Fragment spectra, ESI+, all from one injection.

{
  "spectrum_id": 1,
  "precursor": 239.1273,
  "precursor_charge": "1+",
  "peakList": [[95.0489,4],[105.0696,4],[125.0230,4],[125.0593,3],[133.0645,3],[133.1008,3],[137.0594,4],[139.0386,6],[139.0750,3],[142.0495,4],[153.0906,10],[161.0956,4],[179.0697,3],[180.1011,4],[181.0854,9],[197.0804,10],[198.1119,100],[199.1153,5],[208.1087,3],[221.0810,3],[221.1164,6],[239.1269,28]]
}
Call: C13H19O4+; most likely C13H18O4 as [M+H]+. No structure assigned. Much of the strong signal is not assigned to this ion. Elutes at 4.0 min.

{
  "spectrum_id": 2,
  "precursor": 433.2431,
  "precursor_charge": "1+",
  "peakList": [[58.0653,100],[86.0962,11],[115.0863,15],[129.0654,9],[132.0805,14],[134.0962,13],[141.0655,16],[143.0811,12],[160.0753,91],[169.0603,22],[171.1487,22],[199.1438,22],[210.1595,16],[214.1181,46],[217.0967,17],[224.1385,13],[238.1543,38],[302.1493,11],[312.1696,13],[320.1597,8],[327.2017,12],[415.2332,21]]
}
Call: [M+H]+ of C22H32N4O5; a weak lead is CC(C)CC1NC(=O)C(C)N(C)C(=O)CNC(=O)C(C(O)c2ccccc2)N(C)C1=O or something close to it. Estimated probability 0.66. Elutes at 4.2 min.
Candidates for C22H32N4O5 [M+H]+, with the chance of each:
  66% CC(C)CC1NC(=O)C(C)N(C)C(=O)CNC(=O)C(C(O)c2ccccc2)N(C)C1=O
  34% not listed
Fragment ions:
  58.0653 = C3H8N+
  86.0962 = C5H12N+
  115.0863 = C5H11N2O+
  129.0654 = C5H9N2O2+
  132.0805 = C9H10N+
  134.0962 = C9H12N+
  141.0655 = C6H9N2O2+
  143.0811 = C6H11N2O2+
  160.0753 = C10H10NO+
  169.0603 = C7H9N2O3+
  171.1487 = C9H19N2O+
  199.1438 = C10H19N2O2+
  210.1595 = C11H20N3O+
  214.1181 = C9H16N3O3+
  217.0967 = C12H13N2O2+
  224.1385 = C11H18N3O2+
  238.1543 = C12H20N3O2+
  302.1493 = C16H20N3O3+
  312.1696 = C18H22N3O2+
  320.1597 = C16H22N3O4+
  327.2017 = C15H27N4O4+
  415.2332 = C22H31N4O4+ loss of H2O

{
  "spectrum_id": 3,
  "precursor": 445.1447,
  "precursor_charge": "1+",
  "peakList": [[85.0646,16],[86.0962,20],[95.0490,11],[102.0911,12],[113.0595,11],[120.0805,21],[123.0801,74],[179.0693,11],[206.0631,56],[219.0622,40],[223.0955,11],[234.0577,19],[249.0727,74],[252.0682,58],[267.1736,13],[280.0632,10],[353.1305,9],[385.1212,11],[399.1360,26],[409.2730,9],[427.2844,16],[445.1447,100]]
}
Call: Fragments with one fitting formula: 123.0801 C8H11O+, 120.0805 C8H10N+, 113.0595 C6H9O2+, 102.0911 C5H12NO+, 95.0490 C6H7O+, 86.0962 C5H12N+, 85.0646 C5H9O+. Elutes at 4.1 min.

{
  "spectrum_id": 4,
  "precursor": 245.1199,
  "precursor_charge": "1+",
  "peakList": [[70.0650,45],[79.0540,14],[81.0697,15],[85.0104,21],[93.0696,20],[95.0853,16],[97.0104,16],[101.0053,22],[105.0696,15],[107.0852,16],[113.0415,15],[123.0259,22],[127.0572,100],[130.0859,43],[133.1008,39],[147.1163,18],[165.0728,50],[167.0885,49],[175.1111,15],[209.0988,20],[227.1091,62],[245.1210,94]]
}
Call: Neutral losses: H2O to 227.1091, 2 H2O to 209.0988. Fragments with one fitting formula: 107.0852 C8H11+, 95.0853 C7H11+, 93.0696 C7H9+, 81.0697 C6H9+, 79.0540 C6H7+. Elutes at 4.1 min.

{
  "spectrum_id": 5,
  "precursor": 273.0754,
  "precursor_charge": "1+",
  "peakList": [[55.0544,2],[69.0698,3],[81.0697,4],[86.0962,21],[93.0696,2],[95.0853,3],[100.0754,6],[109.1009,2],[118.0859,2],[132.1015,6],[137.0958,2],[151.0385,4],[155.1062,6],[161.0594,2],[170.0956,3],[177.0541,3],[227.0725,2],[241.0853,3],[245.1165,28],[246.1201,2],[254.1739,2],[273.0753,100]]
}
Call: Fragments with one fitting formula: 132.1015 C6H14NO2+, 118.0859 C5H12NO2+, 100.0754 C5H10NO+, 93.0696 C7H9+, 86.0962 C5H12N+, 69.0698 C5H9+, 55.0544 C4H7+. Elutes at 4.1 min.

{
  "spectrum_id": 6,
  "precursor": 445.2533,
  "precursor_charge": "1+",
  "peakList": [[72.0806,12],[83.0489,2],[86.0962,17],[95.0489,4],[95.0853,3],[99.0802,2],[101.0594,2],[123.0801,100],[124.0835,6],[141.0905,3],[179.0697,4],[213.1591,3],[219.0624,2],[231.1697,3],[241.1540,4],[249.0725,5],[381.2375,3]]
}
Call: Fragments with one fitting formula: 123.0801 C8H11O+, 86.0962 C5H12N+, 72.0806 C4H10N+. Formula candidates: C21H37N2O8+ 0.37. Elutes at 4.0 min.

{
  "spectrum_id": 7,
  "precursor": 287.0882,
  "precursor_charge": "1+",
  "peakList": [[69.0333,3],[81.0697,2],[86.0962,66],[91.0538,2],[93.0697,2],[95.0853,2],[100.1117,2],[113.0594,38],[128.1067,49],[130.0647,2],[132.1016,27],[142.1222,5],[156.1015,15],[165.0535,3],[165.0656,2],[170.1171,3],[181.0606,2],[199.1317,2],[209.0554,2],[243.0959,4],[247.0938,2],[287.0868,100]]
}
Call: Fragments with one fitting formula: 156.1015 C8H14NO2+, 142.1222 C8H16NO+, 132.1016 C6H14NO2+, 128.1067 C7H14NO+, 113.0594 C6H9O2+, 86.0962 C5H12N+. Elutes at 4.1 min.

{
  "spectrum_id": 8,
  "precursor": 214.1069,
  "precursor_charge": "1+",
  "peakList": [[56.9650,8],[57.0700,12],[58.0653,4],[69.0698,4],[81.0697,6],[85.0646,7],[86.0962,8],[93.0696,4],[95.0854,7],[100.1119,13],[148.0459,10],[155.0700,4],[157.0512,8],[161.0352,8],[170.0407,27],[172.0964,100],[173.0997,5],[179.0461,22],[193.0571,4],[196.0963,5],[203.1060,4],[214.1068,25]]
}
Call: C10H16NO4+; most likely C10H15NO4 as [M+H]+. No structure assigned. Estimated probability 0.78. Elutes at 4.2 min.
Fragment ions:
  57.0700 = C4H9+
  58.0653 = C3H8N+
  69.0698 = C5H9+
  81.0697 = C6H9+
  85.0646 = C5H9O+
  86.0962 = C5H12N+
  93.0696 = C7H9+
  95.0854 = C7H11+
  100.1119 = C6H14N+
  155.0700 = C8H11O3+ loss of C2H5NO
  172.0964 = C8H14NO3+ loss of C2H2O
  196.0963 = C10H14NO3+ loss of H2O
  214.1068 = C10H16NO4+ (precursor)

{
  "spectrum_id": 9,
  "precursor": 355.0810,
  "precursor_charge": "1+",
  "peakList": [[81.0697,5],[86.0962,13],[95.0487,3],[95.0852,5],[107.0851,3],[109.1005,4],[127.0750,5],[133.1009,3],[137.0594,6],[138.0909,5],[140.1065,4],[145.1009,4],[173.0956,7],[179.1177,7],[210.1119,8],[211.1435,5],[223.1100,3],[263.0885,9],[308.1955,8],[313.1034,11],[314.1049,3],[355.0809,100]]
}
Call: Fragments with one fitting formula: 145.1009 C11H13+, 140.1065 C8H14NO+, 138.0909 C8H12NO+, 137.0594 C8H9O2+, 133.1009 C10H13+, 127.0750 C7H11O2+, 109.1005 C8H13+, 107.0851 C8H11+, 95.0852 C7H11+, 95.0487 C6H7O+, 86.0962 C5H12N+, 81.0697 C6H9+. Elutes at 4.1 min.

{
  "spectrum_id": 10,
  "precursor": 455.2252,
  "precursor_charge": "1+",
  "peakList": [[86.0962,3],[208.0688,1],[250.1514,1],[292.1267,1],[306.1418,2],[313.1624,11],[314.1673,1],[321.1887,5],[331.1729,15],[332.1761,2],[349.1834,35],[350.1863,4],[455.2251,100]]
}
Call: [M+Na]+ of C22H32N4O5; a weak lead is CC(C)CC1NC(=O)C(C)N(C)C(=O)CNC(=O)C(C(O)c2ccccc2)N(C)C1=O or something close to it. Estimated probability 0.52. Elutes at 4.2 min.
Candidates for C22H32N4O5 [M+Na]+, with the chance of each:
  52% CC(C)CC1NC(=O)C(C)N(C)C(=O)CNC(=O)C(C(O)c2ccccc2)N(C)C1=O
  48% not listed
Fragment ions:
  86.0962 = C5H12N+
  306.1418 = C13H21N3NaO4+
  313.1624 = C15H22N4NaO2+
  321.1887 = C14H26N4NaO3+
  331.1729 = C15H24N4NaO3+
  349.1834 = C15H26N4NaO4+
  455.2251 = C22H32N4NaO5+ (precursor)

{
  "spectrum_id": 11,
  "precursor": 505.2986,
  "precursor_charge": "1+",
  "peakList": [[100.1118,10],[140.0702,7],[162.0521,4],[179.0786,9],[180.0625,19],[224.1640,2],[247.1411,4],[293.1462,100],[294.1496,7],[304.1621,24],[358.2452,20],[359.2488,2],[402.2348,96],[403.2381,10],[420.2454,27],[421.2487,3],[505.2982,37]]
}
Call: C24H42N4NaO6+; most likely C24H42N4O6 as [M+Na]+. No structure assigned. Estimated probability 0.84. Elutes at 4.0 min.
Candidates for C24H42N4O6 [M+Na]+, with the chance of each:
  13% CCC(C)C(NC(=O)C1CCCN1C(C)=O)C(=O)N(C)C(C(=O)N(C)C(C)C(=O)O)C(C)CC (in silico)
  87% not listed
Fragment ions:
  100.1118 = C6H14N+
  140.0702 = C7H10NO2+
  179.0786 = C7H12N2NaO2+
  180.0625 = C7H11NNaO3+
  293.1462 = C13H22N2NaO4+
  304.1621 = C14H23N3NaO3+
  358.2452 = C19H33N3NaO2+
  402.2348 = C20H33N3NaO4+
  420.2454 = C20H35N3NaO5+ loss of C4H7NO
  505.2982 = C24H42N4NaO6+ (precursor)

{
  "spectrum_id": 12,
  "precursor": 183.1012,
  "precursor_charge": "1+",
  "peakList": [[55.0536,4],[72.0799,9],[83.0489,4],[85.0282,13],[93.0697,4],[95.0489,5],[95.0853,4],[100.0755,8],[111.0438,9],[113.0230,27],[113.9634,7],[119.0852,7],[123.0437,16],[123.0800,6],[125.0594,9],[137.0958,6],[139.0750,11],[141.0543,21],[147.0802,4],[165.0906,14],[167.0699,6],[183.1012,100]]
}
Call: C10H15O3+; most likely C10H14O3 as [M+H]+. No structure assigned. Estimated probability 0.88. Elutes at 4.1 min.
Fragment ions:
  55.0536 = C4H7+
  83.0489 = C5H7O+
  85.0282 = C4H5O2+ loss of C6H10O
  93.0697 = C7H9+ loss of C3H6O3
  95.0489 = C6H7O+ loss of C4H8O2
  95.0853 = C7H11+ loss of C3H4O3
  111.0438 = C6H7O2+ loss of C4H8O
  113.0230 = C5H5O3+ loss of C5H10
  119.0852 = C9H11+ loss of CH2O2 + H2O
  123.0437 = C7H7O2+ loss of C3H8O
  123.0800 = C8H11O+ loss of C2H4O2
  125.0594 = C7H9O2+ loss of C3H6O
  137.0958 = C9H13O+ loss of CH2O2
  139.0750 = C8H11O2+ loss of C2H4O
  141.0543 = C7H9O3+ loss of C3H6
  147.0802 = C10H11O+ loss of 2 H2O
  165.0906 = C10H13O2+ loss of H2O
  167.0699 = C9H11O3+ loss of CH4
  183.1012 = C10H15O3+ (precursor)

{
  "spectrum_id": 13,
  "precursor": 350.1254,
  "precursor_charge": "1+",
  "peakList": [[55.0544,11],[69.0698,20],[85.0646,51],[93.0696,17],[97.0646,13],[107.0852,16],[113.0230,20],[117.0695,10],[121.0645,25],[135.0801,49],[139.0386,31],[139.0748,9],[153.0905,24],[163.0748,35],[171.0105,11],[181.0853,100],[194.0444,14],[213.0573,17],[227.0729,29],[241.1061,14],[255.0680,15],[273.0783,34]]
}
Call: C14H24NO7S+; most likely C14H20O7S as [M+NH4]+. No structure assigned. Estimated probability 0.81. Elutes at 4.0 min.
Fragment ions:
  55.0544 = C4H7+
  69.0698 = C5H9+
  85.0646 = C5H9O+
  93.0696 = C7H9+
  97.0646 = C6H9O+
  107.0852 = C8H11+
  113.0230 = C5H5O3+
  117.0695 = C9H9+
  121.0645 = C8H9O+
  135.0801 = C9H11O+
  139.0386 = C7H7O3+
  139.0748 = C8H11O2+
  153.0905 = C9H13O2+
  163.0748 = C10H11O2+
  171.0105 = C7H7O3S+
  181.0853 = C10H13O3+
  213.0573 = C10H13O3S+
  227.0729 = C11H15O3S+
  241.1061 = C12H17O5+
  255.0680 = C12H15O4S+ loss of C2H9NO3
  273.0783 = C12H17O5S+ loss of C2H7NO2

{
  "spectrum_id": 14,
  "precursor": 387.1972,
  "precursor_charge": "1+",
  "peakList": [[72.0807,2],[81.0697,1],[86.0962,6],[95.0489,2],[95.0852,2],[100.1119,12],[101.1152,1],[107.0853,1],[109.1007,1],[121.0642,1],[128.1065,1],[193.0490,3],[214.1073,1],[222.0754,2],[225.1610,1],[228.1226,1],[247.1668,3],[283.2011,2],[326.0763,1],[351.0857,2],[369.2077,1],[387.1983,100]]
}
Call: Fragments with one fitting formula: 128.1065 C7H14NO+, 121.0642 C8H9O+, 109.1007 C8H13+, 107.0853 C8H11+, 100.1119 C6H14N+, 95.0852 C7H11+, 95.0489 C6H7O+, 86.0962 C5H12N+, 81.0697 C6H9+, 72.0807 C4H10N+. Elutes at 4.0 min.

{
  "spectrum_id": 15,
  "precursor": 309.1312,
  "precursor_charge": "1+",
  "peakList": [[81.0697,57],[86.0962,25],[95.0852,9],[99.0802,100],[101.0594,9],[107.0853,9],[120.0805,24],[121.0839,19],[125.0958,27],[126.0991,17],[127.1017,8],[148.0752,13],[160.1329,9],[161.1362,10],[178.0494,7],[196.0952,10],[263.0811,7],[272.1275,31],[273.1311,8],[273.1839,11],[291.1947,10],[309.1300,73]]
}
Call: Fragments with one fitting formula: 160.1329 C8H18NO2+, 125.0958 C8H13O+, 120.0805 C8H10N+, 107.0853 C8H11+, 101.0594 C5H9O2+, 99.0802 C6H11O+, 95.0852 C7H11+, 86.0962 C5H12N+, 81.0697 C6H9+. Elutes at 4.0 min.

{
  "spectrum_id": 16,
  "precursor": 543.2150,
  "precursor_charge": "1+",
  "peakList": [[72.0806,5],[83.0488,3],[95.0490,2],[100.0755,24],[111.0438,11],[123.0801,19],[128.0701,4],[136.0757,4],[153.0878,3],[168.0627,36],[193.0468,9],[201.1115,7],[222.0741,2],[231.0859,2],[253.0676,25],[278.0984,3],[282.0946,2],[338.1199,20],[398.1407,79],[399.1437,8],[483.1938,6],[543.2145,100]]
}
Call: Best ion formula, uncertain: C22H36N2NaO12+. This ion alone may not settle the call. Estimated probability 0.72. Elutes at 4.0 min.
Fragment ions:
  72.0806 = C4H10N+
  100.0755 = C5H10NO+
  111.0438 = C6H7O2+
  123.0801 = C8H11O+
  128.0701 = C6H10NO2+
  136.0757 = C8H10NO+
  168.0627 = C6H11NNaO3+
  193.0468 = C8H10NaO4+
  201.1115 = C10H17O4+
  253.0676 = C10H14NaO6+
  278.0984 = C12H17NNaO5+
  338.1199 = C14H21NNaO7+
  398.1407 = C16H25NNaO9+
  483.1938 = C20H32N2NaO10+ loss of C2H4O2
  543.2145 = C22H36N2NaO12+ (precursor)

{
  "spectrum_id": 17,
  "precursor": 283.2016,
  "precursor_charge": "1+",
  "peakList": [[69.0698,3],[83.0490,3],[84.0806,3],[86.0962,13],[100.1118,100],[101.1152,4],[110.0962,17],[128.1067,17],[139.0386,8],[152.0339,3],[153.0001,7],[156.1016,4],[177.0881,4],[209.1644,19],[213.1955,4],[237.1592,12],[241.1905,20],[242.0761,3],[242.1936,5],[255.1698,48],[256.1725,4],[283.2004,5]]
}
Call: Neutral losses: C2H4 to 255.1698, C2H2O to 241.1905, C2H6O to 237.1592. Fragments with one fitting formula: 139.0386 C7H7O3+, 128.1067 C7H14NO+, 110.0962 C7H12N+, 100.1118 C6H14N+, 86.0962 C5H12N+. Formula candidates: C15H27N2O3+ 0.08. Elutes at 4.1 min.

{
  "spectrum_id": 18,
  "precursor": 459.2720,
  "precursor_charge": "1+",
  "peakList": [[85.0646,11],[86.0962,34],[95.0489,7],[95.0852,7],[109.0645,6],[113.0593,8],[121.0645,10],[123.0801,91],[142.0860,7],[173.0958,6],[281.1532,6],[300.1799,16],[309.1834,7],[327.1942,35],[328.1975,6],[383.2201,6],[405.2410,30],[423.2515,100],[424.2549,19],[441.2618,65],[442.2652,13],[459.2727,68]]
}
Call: Neutral losses: H2O to 441.2618, 2 H2O to 423.2515, 3 H2O to 405.2410. Fragments with one fitting formula: 142.0860 C7H12NO2+, 123.0801 C8H11O+, 121.0645 C8H9O+, 113.0593 C6H9O2+, 109.0645 C7H9O+, 95.0852 C7H11+, 95.0489 C6H7O+, 86.0962 C5H12N+, 85.0646 C5H9O+. Elutes at 4.0 min.

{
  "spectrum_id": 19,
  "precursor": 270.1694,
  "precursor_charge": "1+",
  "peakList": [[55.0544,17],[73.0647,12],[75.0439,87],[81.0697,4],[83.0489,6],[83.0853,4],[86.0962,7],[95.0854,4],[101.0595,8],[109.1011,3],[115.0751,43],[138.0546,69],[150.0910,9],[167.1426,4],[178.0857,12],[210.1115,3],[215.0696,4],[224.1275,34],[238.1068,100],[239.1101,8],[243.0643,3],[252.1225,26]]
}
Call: Best ion formula, uncertain: C14H24NO4+. A better scan would help confirm this. Estimated probability 0.87. Elutes at 4.1 min.
Fragment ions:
  55.0544 = C4H7+
  73.0647 = C4H9O+
  75.0439 = C3H7O2+
  83.0489 = C5H7O+
  101.0595 = C5H9O2+
  115.0751 = C6H11O2+
  150.0910 = C9H12NO+
  224.1275 = C12H18NO3+ loss of C2H6O

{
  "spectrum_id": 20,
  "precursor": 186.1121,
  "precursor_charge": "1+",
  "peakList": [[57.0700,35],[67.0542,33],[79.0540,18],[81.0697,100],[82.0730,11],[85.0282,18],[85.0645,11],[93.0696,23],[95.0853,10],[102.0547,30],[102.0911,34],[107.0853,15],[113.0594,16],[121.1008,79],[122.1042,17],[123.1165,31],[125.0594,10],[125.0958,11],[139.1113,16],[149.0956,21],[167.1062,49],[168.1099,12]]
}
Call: C9H16NO3+; most likely C9H15NO3 as [M+H]+. No structure assigned. A better scan would help confirm this. Estimated probability 0.77. Elutes at 4.1 min.
Candidates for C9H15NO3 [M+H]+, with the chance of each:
  6% CC(=O)CC(=O)NC(=O)CC(C)C (in silico)
  5% 2-methyl-N-(3-oxobutanoyl)butanamide, CCC(C)C(=O)NC(=O)CC(C)=O
  4% N-(3-oxobutanoyl)pentanamide, CCCCC(=O)NC(=O)CC(C)=O
  85% not listed
Fragment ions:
  57.0700 = C4H9+
  67.0542 = C5H7+
  79.0540 = C6H7+
  81.0697 = C6H9+
  85.0282 = C4H5O2+
  85.0645 = C5H9O+
  93.0696 = C7H9+ loss of C2H7NO3
  95.0853 = C7H11+ loss of C2H5NO3
  102.0547 = C4H8NO2+ loss of C5H8O
  102.0911 = C5H12NO+ loss of C4H4O2
  107.0853 = C8H11+ loss of CH5NO3
  113.0594 = C6H9O2+ loss of C3H7NO
  125.0594 = C7H9O2+ loss of C2H7NO
  125.0958 = C8H13O+ loss of CH3NO2

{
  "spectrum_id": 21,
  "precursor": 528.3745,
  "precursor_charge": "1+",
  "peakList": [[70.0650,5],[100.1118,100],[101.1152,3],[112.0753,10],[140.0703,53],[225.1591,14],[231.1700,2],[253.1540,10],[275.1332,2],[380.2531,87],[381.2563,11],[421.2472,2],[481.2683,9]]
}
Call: Best ion formula, uncertain: C26H50N5O6+. Estimated probability 0.58. Elutes at 4.0 min.
Fragment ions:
  70.0650 = C4H8N+
  100.1118 = C6H14N+
  112.0753 = C6H10NO+
  140.0703 = C7H10NO2+
  225.1591 = C12H21N2O2+
  253.1540 = C13H21N2O3+
  380.2531 = C20H34N3O4+

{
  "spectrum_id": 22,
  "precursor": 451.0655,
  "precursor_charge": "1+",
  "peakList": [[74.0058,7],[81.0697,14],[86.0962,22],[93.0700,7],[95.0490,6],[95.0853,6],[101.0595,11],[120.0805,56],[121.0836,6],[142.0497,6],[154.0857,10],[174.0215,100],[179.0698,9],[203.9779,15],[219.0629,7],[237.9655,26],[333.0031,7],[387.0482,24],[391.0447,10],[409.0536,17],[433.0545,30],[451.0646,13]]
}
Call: Neutral losses: H2O to 433.0545, C2H4O2 to 391.0447. Fragments with one fitting formula: 154.0857 C8H12NO2+, 142.0497 C6H8NO3+, 120.0805 C8H10N+, 101.0595 C5H9O2+, 95.0853 C7H11+, 95.0490 C6H7O+, 93.0700 C7H9+, 86.0962 C5H12N+, 81.0697 C6H9+. Elutes at 4.0 min.

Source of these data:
Sample origin: Alternaria
Mass spectrometer: Q Exactive
Preparation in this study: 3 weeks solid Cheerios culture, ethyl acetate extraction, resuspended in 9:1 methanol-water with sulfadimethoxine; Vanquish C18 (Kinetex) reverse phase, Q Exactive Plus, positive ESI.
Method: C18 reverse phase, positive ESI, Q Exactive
Extract: ethyl acetate
Material: fungal culture extract
Time: 3 weeks
Data set: Chemical and Genetic Fungal Diversity
Repository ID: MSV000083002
